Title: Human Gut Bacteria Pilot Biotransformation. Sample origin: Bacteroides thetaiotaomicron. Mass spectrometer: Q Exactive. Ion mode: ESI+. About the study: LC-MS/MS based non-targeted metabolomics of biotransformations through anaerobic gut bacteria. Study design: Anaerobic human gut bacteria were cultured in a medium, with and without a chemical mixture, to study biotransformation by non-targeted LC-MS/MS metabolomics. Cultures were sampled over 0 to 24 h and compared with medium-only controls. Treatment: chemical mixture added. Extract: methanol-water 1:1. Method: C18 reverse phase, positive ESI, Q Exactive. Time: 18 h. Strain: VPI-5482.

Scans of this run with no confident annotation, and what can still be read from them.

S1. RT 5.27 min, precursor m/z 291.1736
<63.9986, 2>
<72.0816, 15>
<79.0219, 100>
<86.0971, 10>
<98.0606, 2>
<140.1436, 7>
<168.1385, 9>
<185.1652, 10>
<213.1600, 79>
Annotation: Formula candidates: C13H27N2O3S+ (94% of fragment height). If right, neutral C13H26N2O3S, [M+H]+. Assuming C13H27N2O3S+: main product ions: 213.1600 C11H21N2O2+, 185.1652 C10H21N2O+, 168.1385 C10H18NO+, 140.1436 C9H18N+, 86.0971 C5H12N+, 79.0219 C2H7OS+, 72.0816 C4H10N+.

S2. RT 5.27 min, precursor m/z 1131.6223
<70.0659, 100> = C4H8N+
<72.0818, 8> = C4H10N+
<80.0993, 3>
<84.0450, 4>
<86.0974, 11> = C5H12N+
<91.8871, 7>
<127.0874, 12> = C6H11N2O+
<154.0985, 3>
<155.0820, 15> = C7H11N2O2+
<161.9881, 4>
<169.1337, 46> = C9H17N2O+
<173.0920, 5> = C7H13N2O3+
<197.1295, 9> = C10H17N2O2+
<323.2089, 4>
<338.1371, 6> = C16H16N7O2+
<569.4291, 6>
<726.4077, 4>
Annotation: Best ion formula, uncertain: C51H83N14O15+.

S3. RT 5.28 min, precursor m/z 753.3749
<70.0659, 100> = C4H8N+
<72.0816, 7> = C4H10N+
<84.0450, 3>
<86.0971, 15> = C5H12N+
<115.0870, 39> = C5H11N2O+
<118.0866, 4> = C5H12NO2+
<198.1240, 6> = C9H16N3O2+
<226.1189, 57> = C10H16N3O3+
<229.1185, 2>
<241.0825, 2>
<244.1301, 2>
<258.1089, 3>
<338.1350, 3>
<355.1617, 16>
<472.2419, 8> = C20H34N5O8+
Annotation: Ion C33H53N8O12+, likely [M+H]+ of C33H52N8O12; structure open.
Structure candidates for C33H52N8O12 [M+H]+, most likely first: 0.06 CC(C)CC(NC(=O)CNC(=O)C1CCC(=O)N1)C(=O)N1CCCC1C(=O)NC(CCC(N)=O)C(=O)NC(CCC(=O)O)C(=O)NC(C(=O)O)C(C)C (in silico) | 0.04 CCC(C)C(NC(=O)CNC(=O)C1CCC(=O)N1)C(=O)N1CCCC1C(=O)NC(CCC(N)=O)C(=O)NC(CCC(=O)O)C(=O)NC(C(=O)O)C(C)C (in silico) | 0.90 none of these

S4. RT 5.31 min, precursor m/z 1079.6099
<70.0659, 100> = C4H8N+
<86.0971, 82> = C5H12N+
<98.0607, 19> = C5H8NO+
<126.0552, 19> = C6H8NO2+
<126.0915, 12> = C7H12NO+
<167.1179, 10> = C9H15N2O+
<183.1135, 8> = C9H15N2O2+
<183.1493, 22> = C10H19N2O+
<195.1133, 18> = C10H15N2O2+
<200.1395, 49> = C9H18N3O2+
<211.1449, 13> = C11H19N2O2+
<212.1030, 6> = C9H14N3O3+
<215.1389, 34> = C10H19N2O3+
<228.1341, 15> = C10H18N3O3+
<230.1134, 13> = C9H16N3O4+
<294.1809, 8>
<308.1973, 28> = C16H26N3O3+
<391.2342, 7>
Annotation: [M+H]+ of C49H82N12O15; a weak lead is CCC(C)C(NC(=O)C(N)CC(N)=O)C(=O)N1CCCC1C(=O)N1CCCC1C(=O)NC(CC(C)C)C(=O)NC(C(=O)NC(CCC(N)=O)C(=O)NC(C(=O)N1CCCC1C(=O)NC(C(=O)O)C(C)C)C(C)O)C(C)O or something close to it.
Structure candidates for C49H82N12O15 [M+H]+, most likely first: 0.25 CCC(C)C(NC(=O)C(N)CC(N)=O)C(=O)N1CCCC1C(=O)N1CCCC1C(=O)NC(CC(C)C)C(=O)NC(C(=O)NC(CCC(N)=O)C(=O)NC(C(=O)N1CCCC1C(=O)NC(C(=O)O)C(C)C)C(C)O)C(C)O | 0.75 none of these

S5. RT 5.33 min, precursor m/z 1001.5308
<70.0659, 72> = C4H8N+
<72.0815, 38> = C4H10N+
<84.0450, 7> = C4H6NO+
<86.0971, 16> = C5H12N+
<101.0715, 7> = C4H9N2O+
<127.0869, 9> = C6H11N2O+
<136.0759, 100> = C8H10NO+
<155.0816, 9> = C7H11N2O2+
<169.1337, 77> = C9H17N2O+
<181.0973, 33> = C9H13N2O2+
<197.1286, 48> = C10H17N2O2+
<209.0923, 7> = C10H13N2O3+
<215.1392, 40> = C10H19N2O3+
<258.1087, 7> = C10H16N3O5+
<272.1606, 8> = C12H22N3O4+
<275.1028, 12> = C14H15N2O4+
<292.1292, 23> = C14H18N3O4+
<310.2127, 8> = C16H28N3O3+
Annotation: Likely CC(C)CC(NC(=O)C(NC(=O)C1CCCN1C(=O)C(CCC(=O)O)NC(=O)C(CCC(N)=O)NC(=O)C(N)Cc1ccc(O)cc1)C(C)C)C(=O)NCC(=O)N1CCCC1C(=O)NC(C(=O)O)C(C)C or a close isomer (C47H72N10O14, [M+H]+).
Structure candidates for C47H72N10O14 [M+H]+, most likely first: 0.74 CC(C)CC(NC(=O)C(NC(=O)C1CCCN1C(=O)C(CCC(=O)O)NC(=O)C(CCC(N)=O)NC(=O)C(N)Cc1ccc(O)cc1)C(C)C)C(=O)NCC(=O)N1CCCC1C(=O)NC(C(=O)O)C(C)C | 0.26 none of these

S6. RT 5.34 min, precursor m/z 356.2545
<69.0706, 4> = C5H9+
<70.0658, 7> = C4H8N+
<72.0815, 3>
<84.0814, 2>
<86.0970, 18> = C5H12N+
<98.0969, 18> = C6H12N+
<100.1127, 3>
<116.0709, 3>
<154.1591, 63> = C10H20N+
<197.1650, 26> = C11H21N2O+ loss of C7H13NO3
<211.1807, 29> = C12H23N2O+ loss of C6H11NO3
<239.1755, 25> = C13H23N2O2+ loss of C5H11NO2
<243.1705, 100> = C12H23N2O3+ loss of C6H11NO
<356.2546, 26> = precursor
Annotation: Ion C18H34N3O4+, likely [M+H]+ of C18H33N3O4; structure open.

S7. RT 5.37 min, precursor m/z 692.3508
<70.0659, 100> = C4H8N+
<86.0970, 7> = C5H12N+
<120.0811, 13> = C8H10N+
<127.0868, 7> = C6H11N2O+
<138.0550, 9> = C7H8NO2+
<155.0814, 10> = C7H11N2O2+
<183.1496, 6> = C10H19N2O+
<205.0974, 43> = C11H13N2O2+
<229.1549, 76> = C11H21N2O3+
<233.0922, 30> = C12H13N2O3+
<235.1079, 55> = C12H15N2O3+
<253.1185, 23> = C12H17N2O4+
<255.1124, 11> = C13H13N5O+•
<263.1028, 39> = C13H15N2O4+
<281.1137, 8> = C13H17N2O5+
<283.1085, 5> = C16H15N2O3+
<380.1603, 9> = C21H22N3O4+
<410.1709, 8> = C22H24N3O5+
Annotation: Ion C33H50N5O11+, likely [M+H]+ of C33H49N5O11; structure open. Likely class: Carboxylic acids and derivatives. This scan alone may not settle the call.

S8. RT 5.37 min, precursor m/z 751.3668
<70.0659, 100> = C4H8N+
<72.0815, 25> = C4H10N+
<98.0604, 2>
<120.0811, 10> = C8H10N+
<136.0759, 26> = C8H10NO+
<166.0864, 15> = C9H12NO2+
<169.1337, 30> = C9H17N2O+
<181.0974, 6> = C9H13N2O2+
<197.1286, 15> = C10H17N2O2+
<209.0922, 5> = C10H13N2O3+
<233.1286, 17> = C13H17N2O2+
<261.1236, 13> = C14H17N2O3+
<263.1392, 26> = C14H19N2O3+
<326.1711, 8> = C15H24N3O5+
<342.1817, 3>
<360.1915, 3>
<489.2352, 4>
Annotation: [M+H]+ of C38H50N6O10; a weak lead is CC(C)C(NC(=O)C1CCCN1C(=O)C(N)Cc1ccc(O)cc1)C(=O)NC(CCC(=O)O)C(=O)N1CCCC1C(=O)NC(Cc1ccccc1)C(=O)O or something close to it.
Structure candidates for C38H50N6O10 [M+H]+, most likely first: 0.63 CC(C)C(NC(=O)C1CCCN1C(=O)C(N)Cc1ccc(O)cc1)C(=O)NC(CCC(=O)O)C(=O)N1CCCC1C(=O)NC(Cc1ccccc1)C(=O)O | 0.37 none of these

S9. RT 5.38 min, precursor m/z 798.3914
<70.0659, 100> = C4H8N+
<86.0970, 12> = C5H12N+
<116.0710, 26> = C5H10NO2+
<120.0814, 8> = C8H10N+
<136.0763, 14> = C8H10NO+
<198.0910, 11> = C13H12NO+
<228.1019, 18> = C14H14NO2+
<230.1392, 9> = C11H20NO4+
<233.1287, 77> = C13H17N2O2+
<261.1235, 52> = C14H17N2O3+
<264.1229, 27> = C14H18NO4+
<279.1342, 10> = C14H19N2O4+
<282.1341, 8> = C14H20NO5+
<311.1761, 21> = C19H23N2O2+
<313.1897, 8>
<341.1860, 26> = C20H25N2O3+
<369.1806, 12>
<376.1872, 21> = C19H26N3O5+
Annotation: Best ion formula, uncertain: C40H56N5O12+.

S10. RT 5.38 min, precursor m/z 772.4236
<70.0659, 100> = C4H8N+
<72.0816, 13> = C4H10N+
<84.0448, 5> = C4H6NO+
<86.0972, 31> = C5H12N+
<91.8890, 6>
<110.0716, 5> = C5H8N3+
<116.0713, 5> = C5H10NO2+
<120.0812, 13> = C8H10N+
<141.1019, 7> = C7H13N2O+
<169.0969, 6> = C8H13N2O2+
<171.1131, 4> = C8H15N2O2+
<183.1489, 10> = C10H19N2O+
<185.1646, 8> = C10H21N2O+
<211.1442, 5> = C11H19N2O2+
<213.1595, 8> = C11H21N2O2+
<217.1343, 20> = C13H17N2O+
<230.1134, 4> = C9H16N3O4+
<245.1129, 76>
Annotation: Ion C38H58N7O10+, likely [M+H]+ of C38H57N7O10; structure open.
Structure candidates for C38H57N7O10 [M+H]+, most likely first: 0.13 CC(C)CC(N)C(=O)NC(C(=O)NC(C)C(=O)N1CCCC1C(=O)NC(Cc1ccccc1)C(=O)N1CCCC1C(=O)NC(CCC(=O)O)C(=O)O)C(C)C (in silico) | 0.87 none of these

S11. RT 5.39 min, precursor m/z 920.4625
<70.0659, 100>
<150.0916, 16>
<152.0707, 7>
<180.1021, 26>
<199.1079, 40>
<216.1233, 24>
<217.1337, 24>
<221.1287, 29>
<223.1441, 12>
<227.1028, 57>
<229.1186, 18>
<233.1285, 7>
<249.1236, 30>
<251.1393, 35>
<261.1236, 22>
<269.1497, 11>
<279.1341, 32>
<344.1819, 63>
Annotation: Fragments with one fitting formula: 152.0707 C8H10NO2+, 150.0916 C9H12NO+, 70.0659 C4H8N+. Commonly read as 70.0659 (proline immonium), though other structures fit.

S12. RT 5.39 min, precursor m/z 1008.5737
<70.0659, 100> = C4H8N+
<72.0816, 10> = C4H10N+
<84.0451, 26> = C4H6NO+
<86.0971, 16> = C5H12N+
<101.0715, 39> = C4H9N2O+
<115.0870, 24> = C5H11N2O+
<169.1338, 17> = C9H17N2O+
<197.1288, 21> = C10H17N2O2+
<198.1240, 13> = C9H16N3O2+
<214.1551, 6> = C10H20N3O2+
<215.1396, 7> = C10H19N2O3+
<226.1188, 71> = C10H16N3O3+
<230.1136, 25> = C9H16N3O4+
<242.1500, 6> = C11H20N3O3+
<243.1331, 11> = C9H17N5O3+•
<307.1764, 6>
<325.1874, 8>
<339.2028, 18>
Annotation: Best ion formula, uncertain: C46H78N11O14+.

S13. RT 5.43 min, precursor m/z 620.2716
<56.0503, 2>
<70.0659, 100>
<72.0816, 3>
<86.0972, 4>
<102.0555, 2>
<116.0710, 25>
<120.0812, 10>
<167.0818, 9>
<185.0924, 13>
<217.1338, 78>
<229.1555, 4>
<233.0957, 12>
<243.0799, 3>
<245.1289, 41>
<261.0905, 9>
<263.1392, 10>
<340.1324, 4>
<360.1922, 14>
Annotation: Fragments with one fitting formula: 167.0818 C8H11N2O2+, 120.0812 C8H10N+, 116.0710 C5H10NO2+.

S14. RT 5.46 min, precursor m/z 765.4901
<70.0659, 43> = C4H8N+
<72.0815, 10> = C4H10N+
<86.0971, 19> = C5H12N+
<130.0502, 6> = C5H8NO3+
<147.0766, 25> = C5H11N2O3+
<169.1338, 19> = C9H17N2O+
<183.1494, 7> = C10H19N2O+
<185.1651, 18> = C10H21N2O+
<195.1496, 3>
<197.1290, 7> = C10H17N2O2+
<211.1442, 9> = C11H19N2O2+
<213.1599, 20> = C11H21N2O2+
<227.1031, 7> = C10H15N2O4+
<244.1294, 100> = C10H18N3O4+
<310.2126, 7> = C16H28N3O3+
<326.2451, 3>
<338.2060, 2>
<440.2514, 7> = C20H34N5O6+
Annotation: Ion C37H65N8O9+, likely [M+H]+ of C37H64N8O9; structure open.

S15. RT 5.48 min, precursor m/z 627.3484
<70.0659, 100> = C4H8N+
<72.0815, 8> = C4H10N+
<86.0971, 12> = C5H12N+
<120.0813, 8> = C8H10N+
<127.0868, 14> = C6H11N2O+
<129.1026, 5> = C6H13N2O+
<155.0816, 28> = C7H11N2O2+
<183.1495, 12> = C10H19N2O+
<185.0923, 9> = C8H13N2O3+
<205.1180, 4>
<217.1336, 17> = C13H17N2O+
<229.1550, 56> = C11H21N2O3+
<245.1300, 6> = C14H17N2O2+
<286.1765, 11> = C13H24N3O4+
<298.1916, 4> = C18H24N3O+
<302.1719, 21> = C13H24N3O5+
<337.2244, 4> = C17H29N4O3+
<383.2294, 25> = C18H31N4O5+
Annotation: Likely Isoleucine, L-prolyl-phenylalanyl-prolylglycyl-prolyl-, CCC(C)C(NC(=O)C1CCCN1C(=O)CNC(=O)C1CCCN1C(=O)C(Cc1ccccc1)NC(=O)C1CCCN1)C(=O)O or a close isomer (C32H46N6O7, [M+H]+). Likely class: Polypeptides.
Structure candidates for C32H46N6O7 [M+H]+, most likely first: 0.73 Isoleucine, L-prolyl-phenylalanyl-prolylglycyl-prolyl-, CCC(C)C(NC(=O)C1CCCN1C(=O)CNC(=O)C1CCCN1C(=O)C(Cc1ccccc1)NC(=O)C1CCCN1)C(=O)O | 0.27 none of these

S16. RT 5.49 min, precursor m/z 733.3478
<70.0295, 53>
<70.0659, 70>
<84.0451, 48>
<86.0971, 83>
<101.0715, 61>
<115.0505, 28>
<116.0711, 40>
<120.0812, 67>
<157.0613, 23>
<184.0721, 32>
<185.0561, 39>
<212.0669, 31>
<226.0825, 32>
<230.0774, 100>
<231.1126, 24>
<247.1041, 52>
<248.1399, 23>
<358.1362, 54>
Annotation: Fragments with one fitting formula: 157.0613 C6H9N2O3+, 120.0812 C8H10N+, 116.0711 C5H10NO2+, 115.0505 C4H7N2O2+, 101.0715 C4H9N2O+, 86.0971 C5H12N+, 84.0451 C4H6NO+. Commonly read as 120.0812 (phenylalanine immonium), 84.0451 (glutamate or glutamine fragment), though other structures fit.

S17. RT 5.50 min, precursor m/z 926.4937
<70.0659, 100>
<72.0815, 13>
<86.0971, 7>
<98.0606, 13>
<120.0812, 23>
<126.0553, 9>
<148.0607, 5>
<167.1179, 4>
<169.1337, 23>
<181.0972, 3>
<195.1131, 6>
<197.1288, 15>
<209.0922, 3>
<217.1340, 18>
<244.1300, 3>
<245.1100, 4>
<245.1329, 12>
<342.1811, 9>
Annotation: Fragments with one fitting formula: 169.1337 C9H17N2O+, 148.0607 C5H10NO4+, 126.0553 C6H8NO2+, 120.0812 C8H10N+, 98.0606 C5H8NO+, 86.0971 C5H12N+, 72.0815 C4H10N+. Commonly read as 120.0812 (phenylalanine immonium), though other structures fit.

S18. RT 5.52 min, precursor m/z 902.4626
<70.0659, 82> = C4H8N+
<86.0971, 9> = C5H12N+
<120.0812, 48> = C8H10N+
<125.0713, 3>
<167.0817, 13> = C8H11N2O2+
<183.1495, 4> = C10H19N2O+
<184.1086, 9> = C8H14N3O2+
<195.0768, 8> = C9H11N2O3+
<201.1237, 6> = C9H17N2O3+
<207.1128, 3>
<212.1033, 44> = C9H14N3O3+
<217.0980, 5> = C12H13N2O2+
<229.1550, 100> = C11H21N2O3+
<235.1081, 3>
<309.1453, 5> = C15H21N2O5+
<332.1247, 8> = C16H18N3O5+
<350.1351, 10> = C16H20N3O6+
<440.2511, 15>
Annotation: [M+H]+ of C42H63N9O13; a weak lead is CCC(C)C(NC(=O)C1CCCN1C(=O)C(CC(N)=O)NC(=O)C1CCCN1C(=O)C(NC(=O)C(CC(=O)O)NC(=O)C(CO)NC(=O)C(N)Cc1ccccc1)C(C)CC)C(=O)O or something close to it.
Structure candidates for C42H63N9O13 [M+H]+, most likely first: 0.28 CCC(C)C(NC(=O)C1CCCN1C(=O)C(CC(N)=O)NC(=O)C1CCCN1C(=O)C(NC(=O)C(CC(=O)O)NC(=O)C(CO)NC(=O)C(N)Cc1ccccc1)C(C)CC)C(=O)O | 0.03 CCC(C)C(NC(=O)C(CC(=O)O)NC(=O)C(CO)NC(=O)C(N)Cc1ccccc1)C(=O)N1CCCC1C(=O)NC(CC(N)=O)C(=O)N1CCCC1C(=O)NC(CC(C)C)C(=O)O (in silico) | 0.69 none of these

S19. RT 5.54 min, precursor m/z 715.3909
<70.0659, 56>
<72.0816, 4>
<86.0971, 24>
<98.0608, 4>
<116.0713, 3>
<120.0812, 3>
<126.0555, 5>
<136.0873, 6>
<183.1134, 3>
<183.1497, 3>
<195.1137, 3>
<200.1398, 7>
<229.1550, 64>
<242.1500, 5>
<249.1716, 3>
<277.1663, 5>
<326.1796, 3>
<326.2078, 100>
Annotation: Fragments with one fitting formula: 136.0873 C7H10N3+, 86.0971 C5H12N+, 70.0659 C4H8N+. Commonly read as 86.0971 (leucine or isoleucine immonium), 70.0659 (proline immonium), though other structures fit.

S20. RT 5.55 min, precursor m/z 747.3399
<70.0659, 100> = C4H8N+
<72.0815, 3>
<84.0451, 6> = C4H6NO+
<84.0816, 11> = C5H10N+
<86.0971, 7> = C5H12N+
<102.0555, 8> = C4H8NO2+
<116.0711, 3>
<129.1026, 12> = C6H13N2O+
<130.0864, 6> = C6H12NO2+
<147.1129, 10> = C6H15N2O2+
<167.0818, 10> = C8H11N2O2+
<226.1551, 7> = C11H20N3O2+
<227.0667, 4> = C9H11N2O5+
<232.0644, 6> = C9H14NO4S+
<243.1349, 3>
<244.1660, 20> = C11H22N3O3+
<245.0769, 7> = C9H13N2O6+
<357.1136, 4>
Annotation: Best ion formula, uncertain: C35H51N6O10S+.

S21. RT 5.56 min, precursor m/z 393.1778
<70.0659, 14> = C4H8N+
<86.0971, 10> = C5H12N+
<116.0710, 8> = C5H10NO2+
<120.0812, 6> = C8H10N+
<122.0967, 4> = C8H12N+
<147.0919, 3> = C9H11N2+
<243.0880, 52> = C12H11N4O2+ loss of C6H14O4
<244.0953, 6>
<257.1044, 3> = C13H13N4O2+ loss of C5H12O4
<259.1197, 4> = C13H15N4O2+ loss of C5H10O4
<295.1654, 17> = C15H23N2O4+ loss of C3H2N2O2
<306.1576, 5>
<350.1718, 6> = C17H24N3O5+ loss of HNCO
<360.1438, 7> = C17H20N4O5+•
<375.1651, 3>
<376.1515, 6> = C18H22N3O6+ loss of NH3
<378.1541, 65> = C17H22N4O6+•
<393.1775, 100> = precursor
Annotation: Likely Cc1cc2c(cc1C)N(CC(O)C(O)C(O)CO)c1[nH]c(=O)[nH]c(=O)c1N2C (C18H24N4O6, [M+H]+).
Structure candidates for C18H24N4O6 [M+H]+, most likely first: 0.71 Cc1cc2c(cc1C)N(CC(O)C(O)C(O)CO)c1[nH]c(=O)[nH]c(=O)c1N2C | 0.29 none of these

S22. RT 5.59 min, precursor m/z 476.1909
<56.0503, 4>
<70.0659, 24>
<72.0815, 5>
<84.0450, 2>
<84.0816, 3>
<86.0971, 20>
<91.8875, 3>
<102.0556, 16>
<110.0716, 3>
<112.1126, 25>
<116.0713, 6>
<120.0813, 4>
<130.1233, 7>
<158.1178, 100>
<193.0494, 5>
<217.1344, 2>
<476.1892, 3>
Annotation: Fragments with one fitting formula: 158.1178 C8H16NO2+, 130.1233 C7H16NO+, 116.0713 C5H10NO2+, 112.1126 C7H14N+, 102.0556 C4H8NO2+, 86.0971 C5H12N+. Commonly read as 86.0971 (leucine or isoleucine immonium), though other structures fit.

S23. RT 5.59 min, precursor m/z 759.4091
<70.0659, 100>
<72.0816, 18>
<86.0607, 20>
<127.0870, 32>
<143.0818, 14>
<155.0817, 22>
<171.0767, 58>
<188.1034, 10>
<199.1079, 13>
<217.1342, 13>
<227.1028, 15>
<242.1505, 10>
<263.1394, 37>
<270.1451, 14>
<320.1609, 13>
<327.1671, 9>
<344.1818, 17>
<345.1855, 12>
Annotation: Best ion formula, uncertain: C37H56N7O10+. The selected precursor is its M+1 isotope peak.

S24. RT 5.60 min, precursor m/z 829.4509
<70.0659, 100> = C4H8N+
<72.0816, 10> = C4H10N+
<86.0971, 8> = C5H12N+
<120.0812, 14> = C8H10N+
<141.1023, 11> = C7H13N2O+
<143.1183, 17> = C7H15N2O+
<169.0973, 10> = C8H13N2O2+
<171.1131, 18> = C8H15N2O2+
<199.1078, 27> = C9H15N2O3+
<217.1339, 31> = C13H17N2O+
<224.1398, 4> = C11H18N3O2+
<227.1030, 41> = C10H15N2O4+
<229.1189, 12> = C10H17N2O4+
<245.1315, 9>
<296.1604, 5> = C14H22N3O4+
<316.1662, 6> = C17H22N3O3+
<339.2042, 5>
<344.1816, 49> = C15H26N3O6+
Annotation: Best ion formula, uncertain: C40H61N8O11+.

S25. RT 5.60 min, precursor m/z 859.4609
<70.0660, 100> = C4H8N+
<72.0816, 5> = C4H10N+
<74.0608, 4> = C3H8NO+
<86.0972, 6> = C5H12N+
<120.0812, 15> = C8H10N+
<141.1026, 8> = C7H13N2O+
<169.0973, 12> = C8H13N2O2+
<173.1287, 21> = C8H17N2O2+
<181.0973, 5> = C9H13N2O2+
<199.1081, 27> = C9H15N2O3+
<201.1240, 19> = C9H17N2O3+
<217.1340, 28> = C13H17N2O+
<227.1027, 38> = C10H15N2O4+
<229.1186, 15> = C10H17N2O4+
<245.1341, 8> = C19H17+
<272.1611, 5> = C12H22N3O4+
<296.1617, 4>
<344.1823, 43> = C15H26N3O6+
Annotation: Best ion formula, uncertain: C41H63N8O12+.
